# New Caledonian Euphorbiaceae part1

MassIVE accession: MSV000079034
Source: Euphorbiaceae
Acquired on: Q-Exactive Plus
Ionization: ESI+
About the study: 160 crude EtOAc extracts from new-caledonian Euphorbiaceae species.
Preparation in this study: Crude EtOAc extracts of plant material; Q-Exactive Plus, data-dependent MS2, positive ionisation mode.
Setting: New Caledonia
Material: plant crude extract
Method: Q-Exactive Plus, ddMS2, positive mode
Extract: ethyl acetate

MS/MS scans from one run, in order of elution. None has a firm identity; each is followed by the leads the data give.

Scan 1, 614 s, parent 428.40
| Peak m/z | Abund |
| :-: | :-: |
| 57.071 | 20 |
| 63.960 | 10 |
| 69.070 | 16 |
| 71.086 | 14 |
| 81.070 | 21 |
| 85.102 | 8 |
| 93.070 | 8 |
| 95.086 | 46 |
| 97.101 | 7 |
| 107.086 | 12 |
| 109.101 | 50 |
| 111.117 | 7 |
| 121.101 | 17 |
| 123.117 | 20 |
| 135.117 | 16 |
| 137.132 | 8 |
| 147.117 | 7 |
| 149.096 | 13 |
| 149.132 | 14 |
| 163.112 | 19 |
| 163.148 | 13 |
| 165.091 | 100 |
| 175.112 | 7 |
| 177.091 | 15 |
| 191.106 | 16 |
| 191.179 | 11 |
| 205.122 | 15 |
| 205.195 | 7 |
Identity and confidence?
Low-mass fragments fit 163.112 C11H15O+, 149.132 C11H17+, 149.096 C10H13O+, 147.117 C11H15+, 137.132 C10H17+, 123.117 C9H15+, 111.117 C8H15+, 109.101 C8H13+, 107.086 C8H11+, 97.101 C7H13+, 95.086 C7H11+, 93.070 C7H9+, 85.102 C6H13+, 81.070 C6H9+, 71.086 C5H11+, 69.070 C5H9+.

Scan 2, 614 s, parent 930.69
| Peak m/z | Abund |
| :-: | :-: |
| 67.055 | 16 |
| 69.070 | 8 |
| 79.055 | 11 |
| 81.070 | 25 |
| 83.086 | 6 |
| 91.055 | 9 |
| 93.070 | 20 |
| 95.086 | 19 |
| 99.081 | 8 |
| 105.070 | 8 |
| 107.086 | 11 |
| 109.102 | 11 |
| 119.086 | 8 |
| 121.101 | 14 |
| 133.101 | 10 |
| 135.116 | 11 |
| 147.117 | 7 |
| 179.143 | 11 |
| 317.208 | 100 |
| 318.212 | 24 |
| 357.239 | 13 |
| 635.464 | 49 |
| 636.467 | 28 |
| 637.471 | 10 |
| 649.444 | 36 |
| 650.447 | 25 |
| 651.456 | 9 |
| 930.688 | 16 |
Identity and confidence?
Ion formula probably C57H94NaO8+.

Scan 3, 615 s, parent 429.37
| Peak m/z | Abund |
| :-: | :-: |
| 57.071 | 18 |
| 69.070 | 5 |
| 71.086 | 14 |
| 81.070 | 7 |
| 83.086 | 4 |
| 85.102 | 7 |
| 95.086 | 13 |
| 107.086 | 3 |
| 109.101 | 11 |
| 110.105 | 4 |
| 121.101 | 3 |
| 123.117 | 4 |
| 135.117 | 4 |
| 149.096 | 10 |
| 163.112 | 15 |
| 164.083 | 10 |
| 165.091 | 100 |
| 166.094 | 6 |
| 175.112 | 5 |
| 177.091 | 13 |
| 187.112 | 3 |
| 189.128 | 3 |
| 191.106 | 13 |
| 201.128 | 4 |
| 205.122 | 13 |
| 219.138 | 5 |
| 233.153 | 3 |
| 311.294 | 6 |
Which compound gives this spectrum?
Low-mass fragments fit 163.112 C11H15O+, 149.096 C10H13O+, 109.101 C8H13+, 95.086 C7H11+, 85.102 C6H13+, 81.070 C6H9+, 71.086 C5H11+, 69.070 C5H9+.

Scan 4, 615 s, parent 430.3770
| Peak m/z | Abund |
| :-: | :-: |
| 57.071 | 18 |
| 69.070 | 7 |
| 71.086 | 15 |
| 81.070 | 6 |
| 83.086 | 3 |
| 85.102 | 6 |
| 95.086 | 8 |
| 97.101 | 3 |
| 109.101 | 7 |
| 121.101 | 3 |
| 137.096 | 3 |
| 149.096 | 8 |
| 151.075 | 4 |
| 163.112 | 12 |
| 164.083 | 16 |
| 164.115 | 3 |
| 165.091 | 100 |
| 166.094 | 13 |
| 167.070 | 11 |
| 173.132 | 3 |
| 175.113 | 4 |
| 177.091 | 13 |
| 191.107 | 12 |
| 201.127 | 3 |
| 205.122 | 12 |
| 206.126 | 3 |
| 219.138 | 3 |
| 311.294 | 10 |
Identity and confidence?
Low-mass fragments fit 163.112 C11H15O+, 149.096 C10H13O+, 109.101 C8H13+, 95.086 C7H11+, 85.102 C6H13+, 81.070 C6H9+, 71.086 C5H11+, 69.070 C5H9+.

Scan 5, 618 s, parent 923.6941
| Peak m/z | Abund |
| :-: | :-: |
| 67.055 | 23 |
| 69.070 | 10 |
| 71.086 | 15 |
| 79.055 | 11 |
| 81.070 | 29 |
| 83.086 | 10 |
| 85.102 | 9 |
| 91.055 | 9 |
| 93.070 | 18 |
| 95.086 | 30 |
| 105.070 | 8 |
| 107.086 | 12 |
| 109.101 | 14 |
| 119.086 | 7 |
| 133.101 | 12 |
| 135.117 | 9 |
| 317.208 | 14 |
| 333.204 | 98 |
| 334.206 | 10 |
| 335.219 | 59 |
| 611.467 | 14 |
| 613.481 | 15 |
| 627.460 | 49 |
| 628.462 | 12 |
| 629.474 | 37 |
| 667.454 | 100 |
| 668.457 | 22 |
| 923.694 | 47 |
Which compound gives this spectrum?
Low-mass fragments fit 119.086 C9H11+, 109.101 C8H13+, 107.086 C8H11+, 105.070 C8H9+, 95.086 C7H11+, 93.070 C7H9+, 91.055 C7H7+, 85.102 C6H13+, 83.086 C6H11+, 81.070 C6H9+, 79.055 C6H7+, 71.086 C5H11+, 69.070 C5H9+.

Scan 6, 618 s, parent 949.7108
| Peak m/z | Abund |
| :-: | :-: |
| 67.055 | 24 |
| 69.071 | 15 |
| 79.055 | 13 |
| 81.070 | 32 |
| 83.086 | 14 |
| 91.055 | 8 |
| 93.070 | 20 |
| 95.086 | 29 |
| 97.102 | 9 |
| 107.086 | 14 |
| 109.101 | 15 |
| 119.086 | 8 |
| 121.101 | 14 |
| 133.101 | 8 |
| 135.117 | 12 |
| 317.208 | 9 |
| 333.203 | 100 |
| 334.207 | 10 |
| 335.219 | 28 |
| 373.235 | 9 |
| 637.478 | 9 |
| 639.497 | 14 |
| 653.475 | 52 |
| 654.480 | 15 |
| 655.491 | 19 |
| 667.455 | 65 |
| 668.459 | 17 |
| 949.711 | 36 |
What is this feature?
Low-mass fragments fit 119.086 C9H11+, 109.101 C8H13+, 107.086 C8H11+, 97.102 C7H13+, 95.086 C7H11+, 93.070 C7H9+, 91.055 C7H7+, 83.086 C6H11+, 81.070 C6H9+, 79.055 C6H7+.

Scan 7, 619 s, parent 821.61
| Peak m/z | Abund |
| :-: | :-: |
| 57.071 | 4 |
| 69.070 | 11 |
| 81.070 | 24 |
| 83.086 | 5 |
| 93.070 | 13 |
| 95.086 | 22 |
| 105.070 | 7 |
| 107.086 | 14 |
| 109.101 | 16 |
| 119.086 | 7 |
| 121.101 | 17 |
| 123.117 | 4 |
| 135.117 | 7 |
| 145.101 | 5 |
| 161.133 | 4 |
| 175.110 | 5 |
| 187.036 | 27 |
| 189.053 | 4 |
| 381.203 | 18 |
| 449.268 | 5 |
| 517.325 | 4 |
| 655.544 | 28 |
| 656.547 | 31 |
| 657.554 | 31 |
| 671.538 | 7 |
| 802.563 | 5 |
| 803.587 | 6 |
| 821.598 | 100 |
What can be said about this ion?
Low-mass fragments fit 145.101 C11H13+, 123.117 C9H15+, 119.086 C9H11+, 109.101 C8H13+, 107.086 C8H11+, 105.070 C8H9+, 95.086 C7H11+, 93.070 C7H9+, 83.086 C6H11+, 81.070 C6H9+, 69.070 C5H9+.

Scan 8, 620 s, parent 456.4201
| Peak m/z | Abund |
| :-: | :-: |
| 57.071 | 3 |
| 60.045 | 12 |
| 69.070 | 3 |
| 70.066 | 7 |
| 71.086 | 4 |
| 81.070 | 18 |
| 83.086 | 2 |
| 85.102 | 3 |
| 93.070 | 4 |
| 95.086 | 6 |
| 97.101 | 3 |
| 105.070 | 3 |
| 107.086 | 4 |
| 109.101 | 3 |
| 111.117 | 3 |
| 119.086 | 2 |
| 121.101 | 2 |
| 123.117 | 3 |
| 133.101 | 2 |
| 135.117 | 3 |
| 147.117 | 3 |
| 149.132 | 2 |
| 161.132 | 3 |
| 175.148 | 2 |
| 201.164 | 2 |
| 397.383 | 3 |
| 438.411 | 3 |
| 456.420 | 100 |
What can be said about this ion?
Low-mass fragments fit 149.132 C11H17+, 147.117 C11H15+, 123.117 C9H15+, 119.086 C9H11+, 111.117 C8H15+, 109.101 C8H13+, 107.086 C8H11+, 105.070 C8H9+, 97.101 C7H13+, 95.086 C7H11+, 93.070 C7H9+, 85.102 C6H13+, 83.086 C6H11+, 81.070 C6H9+, 71.086 C5H11+, 70.066 C4H8N+, 69.070 C5H9+.

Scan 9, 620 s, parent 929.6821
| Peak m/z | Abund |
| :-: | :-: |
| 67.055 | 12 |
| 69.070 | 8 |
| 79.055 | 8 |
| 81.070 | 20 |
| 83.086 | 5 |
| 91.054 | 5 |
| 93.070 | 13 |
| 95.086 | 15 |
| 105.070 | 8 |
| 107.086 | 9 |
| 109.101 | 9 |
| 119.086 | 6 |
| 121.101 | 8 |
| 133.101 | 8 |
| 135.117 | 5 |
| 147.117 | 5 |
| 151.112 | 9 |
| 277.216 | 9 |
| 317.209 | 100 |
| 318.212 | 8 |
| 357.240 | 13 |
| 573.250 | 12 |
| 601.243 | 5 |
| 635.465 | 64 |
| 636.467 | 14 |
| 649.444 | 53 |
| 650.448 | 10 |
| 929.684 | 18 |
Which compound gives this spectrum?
Low-mass fragments fit 151.112 C10H15O+, 119.086 C9H11+, 109.101 C8H13+, 107.086 C8H11+, 105.070 C8H9+, 95.086 C7H11+, 93.070 C7H9+, 91.054 C7H7+, 81.070 C6H9+, 79.055 C6H7+, 69.070 C5H9+, 67.055 C5H7+.

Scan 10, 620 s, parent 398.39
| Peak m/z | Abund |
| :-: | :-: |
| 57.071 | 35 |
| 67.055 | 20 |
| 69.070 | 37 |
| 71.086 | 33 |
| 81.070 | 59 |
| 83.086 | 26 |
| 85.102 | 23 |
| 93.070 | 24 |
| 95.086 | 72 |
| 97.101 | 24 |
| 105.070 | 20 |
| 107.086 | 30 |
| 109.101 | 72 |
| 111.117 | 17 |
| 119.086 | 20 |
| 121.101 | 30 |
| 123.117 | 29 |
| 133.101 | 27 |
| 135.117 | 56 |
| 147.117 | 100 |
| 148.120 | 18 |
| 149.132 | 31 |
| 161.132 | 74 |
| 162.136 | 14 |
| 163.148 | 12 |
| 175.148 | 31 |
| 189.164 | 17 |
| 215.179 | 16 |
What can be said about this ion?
Low-mass fragments fit 163.148 C12H19+, 161.132 C12H17+, 149.132 C11H17+, 147.117 C11H15+, 123.117 C9H15+, 119.086 C9H11+, 111.117 C8H15+, 109.101 C8H13+, 107.086 C8H11+, 105.070 C8H9+, 97.101 C7H13+, 95.086 C7H11+, 93.070 C7H9+, 85.102 C6H13+, 83.086 C6H11+, 81.070 C6H9+, 71.086 C5H11+, 69.070 C5H9+, 67.055 C5H7+.

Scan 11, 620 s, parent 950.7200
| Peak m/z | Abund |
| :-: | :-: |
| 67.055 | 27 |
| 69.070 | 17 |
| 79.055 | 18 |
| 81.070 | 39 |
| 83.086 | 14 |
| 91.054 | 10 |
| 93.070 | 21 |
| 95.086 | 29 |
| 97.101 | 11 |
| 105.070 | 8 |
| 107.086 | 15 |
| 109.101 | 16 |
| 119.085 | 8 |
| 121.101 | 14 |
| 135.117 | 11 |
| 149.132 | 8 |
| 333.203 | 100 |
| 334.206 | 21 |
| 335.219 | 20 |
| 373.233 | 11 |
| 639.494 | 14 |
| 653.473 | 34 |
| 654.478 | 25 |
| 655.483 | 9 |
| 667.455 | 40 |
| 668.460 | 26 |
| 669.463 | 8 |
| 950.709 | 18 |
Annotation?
Low-mass fragments fit 149.132 C11H17+, 119.085 C9H11+, 109.101 C8H13+, 107.086 C8H11+, 105.070 C8H9+, 97.101 C7H13+, 95.086 C7H11+, 93.070 C7H9+, 91.054 C7H7+, 83.086 C6H11+, 81.070 C6H9+, 79.055 C6H7+, 69.070 C5H9+, 67.055 C5H7+.

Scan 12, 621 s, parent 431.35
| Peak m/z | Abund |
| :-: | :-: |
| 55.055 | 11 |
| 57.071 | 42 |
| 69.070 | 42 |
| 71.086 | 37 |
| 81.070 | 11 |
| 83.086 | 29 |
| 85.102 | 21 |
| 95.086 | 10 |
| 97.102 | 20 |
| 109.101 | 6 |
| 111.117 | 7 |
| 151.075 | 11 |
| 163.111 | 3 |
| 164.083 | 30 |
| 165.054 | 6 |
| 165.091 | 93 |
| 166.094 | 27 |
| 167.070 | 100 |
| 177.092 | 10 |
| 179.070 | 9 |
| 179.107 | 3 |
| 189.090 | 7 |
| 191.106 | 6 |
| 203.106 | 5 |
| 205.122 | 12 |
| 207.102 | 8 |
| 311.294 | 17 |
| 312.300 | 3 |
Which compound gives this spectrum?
Low-mass fragments fit 111.117 C8H15+, 109.101 C8H13+, 97.102 C7H13+, 95.086 C7H11+, 85.102 C6H13+, 83.086 C6H11+, 81.070 C6H9+, 71.086 C5H11+, 69.070 C5H9+.

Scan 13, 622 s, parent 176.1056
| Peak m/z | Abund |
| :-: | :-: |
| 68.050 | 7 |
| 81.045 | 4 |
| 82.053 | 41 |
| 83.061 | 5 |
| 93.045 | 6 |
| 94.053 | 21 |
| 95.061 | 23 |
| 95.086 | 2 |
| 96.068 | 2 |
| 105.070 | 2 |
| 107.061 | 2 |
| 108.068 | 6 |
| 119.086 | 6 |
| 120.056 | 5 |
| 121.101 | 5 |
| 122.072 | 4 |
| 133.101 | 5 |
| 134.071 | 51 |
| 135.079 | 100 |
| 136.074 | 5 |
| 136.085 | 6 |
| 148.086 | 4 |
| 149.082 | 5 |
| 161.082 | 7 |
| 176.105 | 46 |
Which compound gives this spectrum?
Low-mass fragments fit 161.082 C8H9N4+, 149.082 C7H9N4+, 134.071 C7H8N3+, 119.086 C9H11+, 68.050 C4H6N+.

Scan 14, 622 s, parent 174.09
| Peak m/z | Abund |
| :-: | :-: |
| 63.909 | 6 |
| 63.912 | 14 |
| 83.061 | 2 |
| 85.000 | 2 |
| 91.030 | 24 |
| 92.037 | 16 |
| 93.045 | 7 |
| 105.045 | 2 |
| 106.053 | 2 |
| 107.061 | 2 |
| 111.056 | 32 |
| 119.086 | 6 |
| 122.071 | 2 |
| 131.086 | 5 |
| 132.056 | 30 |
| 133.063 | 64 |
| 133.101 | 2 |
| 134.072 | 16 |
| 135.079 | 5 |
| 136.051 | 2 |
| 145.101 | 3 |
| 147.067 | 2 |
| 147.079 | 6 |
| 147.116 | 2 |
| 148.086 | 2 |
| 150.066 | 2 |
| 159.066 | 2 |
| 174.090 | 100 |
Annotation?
Low-mass fragments fit 134.072 C7H8N3+, 132.056 C7H6N3+, 131.086 C10H11+, 119.086 C9H11+.

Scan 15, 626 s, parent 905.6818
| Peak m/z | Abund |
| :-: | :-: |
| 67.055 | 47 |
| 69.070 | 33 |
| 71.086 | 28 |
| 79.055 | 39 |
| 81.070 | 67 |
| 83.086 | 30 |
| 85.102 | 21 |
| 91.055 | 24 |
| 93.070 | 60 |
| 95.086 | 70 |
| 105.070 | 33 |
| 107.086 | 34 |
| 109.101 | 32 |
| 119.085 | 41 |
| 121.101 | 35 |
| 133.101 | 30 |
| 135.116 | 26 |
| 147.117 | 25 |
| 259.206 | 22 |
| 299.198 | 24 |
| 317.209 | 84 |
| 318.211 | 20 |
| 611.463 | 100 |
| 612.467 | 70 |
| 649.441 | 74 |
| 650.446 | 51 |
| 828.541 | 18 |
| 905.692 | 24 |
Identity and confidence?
Low-mass fragments fit 147.117 C11H15+, 119.085 C9H11+, 109.101 C8H13+, 107.086 C8H11+, 105.070 C8H9+, 95.086 C7H11+, 93.070 C7H9+, 91.055 C7H7+, 85.102 C6H13+, 83.086 C6H11+, 81.070 C6H9+, 79.055 C6H7+, 71.086 C5H11+, 69.070 C5H9+, 67.055 C5H7+.

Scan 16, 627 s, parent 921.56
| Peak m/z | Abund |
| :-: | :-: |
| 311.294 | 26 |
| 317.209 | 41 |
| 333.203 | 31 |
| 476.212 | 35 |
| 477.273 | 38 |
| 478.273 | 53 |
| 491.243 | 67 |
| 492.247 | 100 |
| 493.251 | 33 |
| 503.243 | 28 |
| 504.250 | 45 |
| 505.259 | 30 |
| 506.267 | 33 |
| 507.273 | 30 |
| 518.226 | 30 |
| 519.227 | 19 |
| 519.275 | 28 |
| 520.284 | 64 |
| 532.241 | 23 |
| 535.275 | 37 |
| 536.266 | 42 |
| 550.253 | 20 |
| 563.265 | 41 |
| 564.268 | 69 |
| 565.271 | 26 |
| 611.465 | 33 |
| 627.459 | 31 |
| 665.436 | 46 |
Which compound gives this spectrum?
No annotation.

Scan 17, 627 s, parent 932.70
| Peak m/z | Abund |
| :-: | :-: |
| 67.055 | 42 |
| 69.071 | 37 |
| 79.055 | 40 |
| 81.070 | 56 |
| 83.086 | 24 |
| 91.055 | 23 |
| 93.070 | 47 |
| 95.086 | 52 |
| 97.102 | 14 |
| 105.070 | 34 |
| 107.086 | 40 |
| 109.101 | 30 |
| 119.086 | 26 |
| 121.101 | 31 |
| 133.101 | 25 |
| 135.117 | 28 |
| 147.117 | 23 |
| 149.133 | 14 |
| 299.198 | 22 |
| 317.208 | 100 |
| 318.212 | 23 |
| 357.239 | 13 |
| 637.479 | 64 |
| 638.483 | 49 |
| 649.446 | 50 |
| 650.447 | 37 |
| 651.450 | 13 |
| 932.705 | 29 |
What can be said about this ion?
Ion formula probably C57H96NaO8+.

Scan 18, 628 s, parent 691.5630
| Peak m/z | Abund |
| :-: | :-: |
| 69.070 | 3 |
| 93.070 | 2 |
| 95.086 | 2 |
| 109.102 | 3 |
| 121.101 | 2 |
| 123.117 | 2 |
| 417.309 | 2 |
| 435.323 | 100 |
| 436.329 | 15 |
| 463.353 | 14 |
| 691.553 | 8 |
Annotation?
No confident match or formula.

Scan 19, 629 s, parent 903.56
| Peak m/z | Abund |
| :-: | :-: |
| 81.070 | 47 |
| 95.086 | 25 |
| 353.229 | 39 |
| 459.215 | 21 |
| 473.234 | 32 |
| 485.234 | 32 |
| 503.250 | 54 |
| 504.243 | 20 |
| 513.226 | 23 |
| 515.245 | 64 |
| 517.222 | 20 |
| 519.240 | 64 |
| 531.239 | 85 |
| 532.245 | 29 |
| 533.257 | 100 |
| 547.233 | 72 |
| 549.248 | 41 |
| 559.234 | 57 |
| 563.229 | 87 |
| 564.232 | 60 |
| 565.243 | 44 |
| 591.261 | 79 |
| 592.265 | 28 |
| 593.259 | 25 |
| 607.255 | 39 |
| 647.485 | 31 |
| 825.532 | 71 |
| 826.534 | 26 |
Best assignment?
Low-mass fragments fit 95.086 C7H11+, 81.070 C6H9+.
